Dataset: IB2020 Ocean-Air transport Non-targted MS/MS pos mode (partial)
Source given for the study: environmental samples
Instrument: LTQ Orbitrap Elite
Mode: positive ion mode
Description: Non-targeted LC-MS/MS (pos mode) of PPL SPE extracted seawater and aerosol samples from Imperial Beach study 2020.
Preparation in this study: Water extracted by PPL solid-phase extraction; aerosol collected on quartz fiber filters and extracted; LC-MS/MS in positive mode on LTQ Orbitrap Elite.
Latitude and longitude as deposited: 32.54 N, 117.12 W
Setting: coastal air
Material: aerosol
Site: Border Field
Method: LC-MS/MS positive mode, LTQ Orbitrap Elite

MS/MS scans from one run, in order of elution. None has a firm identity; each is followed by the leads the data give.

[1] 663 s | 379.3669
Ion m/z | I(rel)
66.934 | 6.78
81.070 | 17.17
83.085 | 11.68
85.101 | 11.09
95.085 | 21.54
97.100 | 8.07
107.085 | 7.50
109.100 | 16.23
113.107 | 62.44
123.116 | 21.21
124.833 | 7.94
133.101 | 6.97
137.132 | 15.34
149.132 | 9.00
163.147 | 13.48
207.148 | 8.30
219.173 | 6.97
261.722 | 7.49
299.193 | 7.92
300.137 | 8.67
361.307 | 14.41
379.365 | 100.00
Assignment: Best ion formula, uncertain: C24H47N2O+.
Peak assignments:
  81.070 C6H9+
  83.085 C6H11+
  85.101 C6H13+
  95.085 C7H11+
  97.100 C7H13+
  107.085 C8H11+
  109.100 C8H13+
  113.107 C6H13N2+
  123.116 C9H15+
  133.101 C10H13+
  137.132 C10H17+
  149.132 C11H17+
  163.147 C12H19+
  379.365 precursor

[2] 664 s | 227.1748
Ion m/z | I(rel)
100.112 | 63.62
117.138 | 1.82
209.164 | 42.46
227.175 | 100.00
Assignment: Likely formula C12H22N2O2 ([M+H]+, ion C12H23N2O2+).
Peak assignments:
  100.112 C6H14N+
  209.164 C12H21N2O+ loss of H2O
  227.175 precursor
Ranked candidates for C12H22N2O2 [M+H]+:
  1,8-diazacyclotetradecane-2,7-dione, O=C1CCCCC(=O)NCCCCCCN1 0.38
  other 0.62

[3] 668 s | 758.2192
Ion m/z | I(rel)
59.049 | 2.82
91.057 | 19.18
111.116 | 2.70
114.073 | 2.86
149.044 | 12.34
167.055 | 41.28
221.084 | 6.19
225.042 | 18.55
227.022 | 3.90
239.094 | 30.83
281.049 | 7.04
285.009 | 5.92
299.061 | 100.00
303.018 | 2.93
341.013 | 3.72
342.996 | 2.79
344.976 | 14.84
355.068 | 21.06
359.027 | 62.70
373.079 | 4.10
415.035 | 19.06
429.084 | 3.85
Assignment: Likely siloxane background ion.

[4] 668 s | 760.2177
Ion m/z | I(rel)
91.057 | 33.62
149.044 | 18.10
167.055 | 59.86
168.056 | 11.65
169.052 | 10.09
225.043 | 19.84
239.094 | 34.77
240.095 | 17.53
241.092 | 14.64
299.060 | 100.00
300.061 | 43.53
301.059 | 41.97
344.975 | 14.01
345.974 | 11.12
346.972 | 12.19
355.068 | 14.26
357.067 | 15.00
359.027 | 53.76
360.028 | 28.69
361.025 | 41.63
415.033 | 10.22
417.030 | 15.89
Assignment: Likely siloxane background ion.

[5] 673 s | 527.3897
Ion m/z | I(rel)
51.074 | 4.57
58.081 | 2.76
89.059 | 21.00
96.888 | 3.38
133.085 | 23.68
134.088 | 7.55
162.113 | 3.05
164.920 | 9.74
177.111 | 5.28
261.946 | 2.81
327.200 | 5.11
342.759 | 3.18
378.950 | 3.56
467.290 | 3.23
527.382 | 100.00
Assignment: Fragments with one fitting formula: 133.085 C6H13O3+, 89.059 C4H9O2+.

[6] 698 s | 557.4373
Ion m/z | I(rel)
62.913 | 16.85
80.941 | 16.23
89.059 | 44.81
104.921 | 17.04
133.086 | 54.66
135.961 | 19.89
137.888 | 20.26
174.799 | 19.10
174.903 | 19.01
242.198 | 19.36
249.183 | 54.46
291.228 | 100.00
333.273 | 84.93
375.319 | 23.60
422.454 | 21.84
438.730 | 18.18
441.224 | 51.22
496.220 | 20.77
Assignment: Best ion formula, uncertain: C30H62NaO7+. Another ion of the same compound would help confirm this.

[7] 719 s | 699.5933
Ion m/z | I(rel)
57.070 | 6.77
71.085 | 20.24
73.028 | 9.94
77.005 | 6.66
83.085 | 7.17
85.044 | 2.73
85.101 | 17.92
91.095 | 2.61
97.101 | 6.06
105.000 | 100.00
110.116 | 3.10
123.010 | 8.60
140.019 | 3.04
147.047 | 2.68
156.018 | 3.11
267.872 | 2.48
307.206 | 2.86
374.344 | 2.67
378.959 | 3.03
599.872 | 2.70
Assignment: Likely formula C42H82O5S ([M+H]+, ion C42H83O5S+). Class: Carboxylic acids and derivatives.
Peak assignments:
  57.070 C4H9+
  71.085 C5H11+
  73.028 C3H5O2+
  77.005 C2H5OS+
  83.085 C6H11+
  85.101 C6H13+
  97.101 C7H13+
  105.000 C3H5O2S+
  123.010 C3H7O3S+
Ranked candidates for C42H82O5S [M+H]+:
  octadecyl 3-(3-octadecoxy-3-oxopropyl)sulfinylpropanoate, CCCCCCCCCCCCCCCCCCOC(=O)CCS(=O)CCC(=O)OCCCCCCCCCCCCCCCCCC 0.30
  CC(C)CCCCCCCCCCCCCCCOC(=O)CC[S+]([O-])CCC(=O)OCCCCCCCCCCCCCCCC(C)C (in silico) 0.03
  other 0.67

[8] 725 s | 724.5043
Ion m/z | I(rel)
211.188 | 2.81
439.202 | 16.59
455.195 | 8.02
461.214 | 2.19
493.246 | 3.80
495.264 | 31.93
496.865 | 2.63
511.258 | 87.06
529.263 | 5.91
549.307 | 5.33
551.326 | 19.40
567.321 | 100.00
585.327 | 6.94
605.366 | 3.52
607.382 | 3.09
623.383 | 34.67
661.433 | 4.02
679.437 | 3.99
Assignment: Formula candidates: C44H71NO5P+ 0.16.

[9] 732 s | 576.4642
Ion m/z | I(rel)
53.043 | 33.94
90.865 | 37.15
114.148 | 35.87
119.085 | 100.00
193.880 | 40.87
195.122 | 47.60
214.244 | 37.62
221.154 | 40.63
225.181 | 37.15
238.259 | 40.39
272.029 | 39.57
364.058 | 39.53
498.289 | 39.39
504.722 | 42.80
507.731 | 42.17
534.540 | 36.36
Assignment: Best ion formula, uncertain: C32H66NO5S+. A better scan would help confirm this.

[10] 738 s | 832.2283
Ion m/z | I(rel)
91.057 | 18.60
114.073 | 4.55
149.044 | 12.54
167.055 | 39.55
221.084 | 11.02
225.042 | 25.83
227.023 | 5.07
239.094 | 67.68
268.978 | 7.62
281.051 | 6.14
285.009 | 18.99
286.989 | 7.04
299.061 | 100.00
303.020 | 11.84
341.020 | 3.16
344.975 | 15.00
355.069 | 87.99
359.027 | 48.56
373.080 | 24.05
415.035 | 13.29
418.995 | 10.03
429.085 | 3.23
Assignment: Likely siloxane background ion.

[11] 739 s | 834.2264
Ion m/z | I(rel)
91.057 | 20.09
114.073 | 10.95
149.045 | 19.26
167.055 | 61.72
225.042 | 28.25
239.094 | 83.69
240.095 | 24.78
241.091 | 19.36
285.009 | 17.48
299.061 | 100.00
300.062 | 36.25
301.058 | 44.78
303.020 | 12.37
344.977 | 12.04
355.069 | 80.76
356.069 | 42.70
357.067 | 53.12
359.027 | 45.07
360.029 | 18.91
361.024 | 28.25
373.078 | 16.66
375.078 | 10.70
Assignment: Likely siloxane background ion.

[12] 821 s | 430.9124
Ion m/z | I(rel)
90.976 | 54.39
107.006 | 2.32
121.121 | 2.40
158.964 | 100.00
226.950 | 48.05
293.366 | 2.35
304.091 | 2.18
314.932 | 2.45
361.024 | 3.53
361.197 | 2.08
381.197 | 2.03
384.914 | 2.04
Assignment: Probably not a sample metabolite as such: salt cluster ion, C6H6O12Na7+.
